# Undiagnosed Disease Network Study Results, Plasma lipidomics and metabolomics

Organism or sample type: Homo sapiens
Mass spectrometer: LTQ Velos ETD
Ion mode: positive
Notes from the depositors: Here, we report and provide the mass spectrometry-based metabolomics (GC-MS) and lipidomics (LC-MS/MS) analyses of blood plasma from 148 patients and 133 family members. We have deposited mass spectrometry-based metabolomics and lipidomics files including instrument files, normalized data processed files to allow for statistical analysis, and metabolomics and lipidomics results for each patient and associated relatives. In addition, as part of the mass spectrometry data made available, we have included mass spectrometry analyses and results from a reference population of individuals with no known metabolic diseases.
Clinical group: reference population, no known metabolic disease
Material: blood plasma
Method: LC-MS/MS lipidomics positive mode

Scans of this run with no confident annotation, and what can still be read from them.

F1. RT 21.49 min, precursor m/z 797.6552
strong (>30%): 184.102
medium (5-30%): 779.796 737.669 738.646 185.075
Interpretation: A weak lead: SM 41:3;O2, C46H89N2O6P, [M+H]+. This scan alone may not settle the call.

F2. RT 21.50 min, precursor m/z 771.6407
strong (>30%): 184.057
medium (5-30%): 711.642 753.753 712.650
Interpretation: Ion formula probably C44H88N2O6P+. This scan alone may not settle the call. Much of the strong signal is not assigned to this ion.

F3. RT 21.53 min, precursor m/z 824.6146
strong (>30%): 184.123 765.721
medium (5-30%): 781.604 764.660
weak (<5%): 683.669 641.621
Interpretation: Ion formula probably C47H87NO8P+. This scan alone may not settle the call.

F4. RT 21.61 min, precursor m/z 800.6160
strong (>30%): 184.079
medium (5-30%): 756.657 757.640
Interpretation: Ion formula probably C45H87NO8P+. Much of the strong signal is not assigned to this ion.

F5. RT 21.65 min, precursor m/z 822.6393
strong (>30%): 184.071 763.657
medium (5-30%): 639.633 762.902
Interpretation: Ion formula probably C48H89NO7P+.

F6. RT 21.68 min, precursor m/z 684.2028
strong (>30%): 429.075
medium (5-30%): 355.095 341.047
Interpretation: Likely siloxane background ion. This scan alone may not settle the call.

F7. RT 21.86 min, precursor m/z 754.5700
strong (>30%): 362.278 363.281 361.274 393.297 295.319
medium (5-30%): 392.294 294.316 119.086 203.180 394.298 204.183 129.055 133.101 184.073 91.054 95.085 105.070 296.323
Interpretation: By mass alone: 133.101 C10H13+, 129.055 C6H9O3+, 119.086 C9H11+, 105.070 C8H9+, 95.085 C7H11+, 91.054 C7H7+.

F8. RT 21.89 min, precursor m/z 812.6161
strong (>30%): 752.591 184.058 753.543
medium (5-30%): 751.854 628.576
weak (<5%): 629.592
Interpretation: The ion is C46H87NO8P+. This scan alone may not settle the call.
